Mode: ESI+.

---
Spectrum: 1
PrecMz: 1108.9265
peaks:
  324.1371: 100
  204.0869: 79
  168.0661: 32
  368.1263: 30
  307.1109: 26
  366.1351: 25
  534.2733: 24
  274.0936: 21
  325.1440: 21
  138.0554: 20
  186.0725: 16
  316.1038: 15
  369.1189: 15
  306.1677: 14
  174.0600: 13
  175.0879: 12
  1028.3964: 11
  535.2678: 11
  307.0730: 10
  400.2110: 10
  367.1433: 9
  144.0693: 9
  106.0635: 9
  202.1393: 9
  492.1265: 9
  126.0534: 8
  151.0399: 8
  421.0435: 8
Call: Tentative composition C73H122NO6+. (p = 0.52). tR 94 s.
Assigned peaks: 400.2110: C23H30NO5+ | 369.1189: C20H19NO6+• | 368.1263: C24H18NO3+ | 325.1440: C20H21O4+ | 324.1371: C23H18NO+ | 307.1109: C23H15O+ | 204.0869: C8H14NO5+ | 168.0661: C8H10NO3+

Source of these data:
Species: Mus musculus
MS platform: impact
Study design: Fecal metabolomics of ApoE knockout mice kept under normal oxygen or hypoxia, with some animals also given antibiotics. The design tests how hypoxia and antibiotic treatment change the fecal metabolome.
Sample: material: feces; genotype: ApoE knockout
Study: ApoE-Knockout Mice Hypoxia Antibiotics
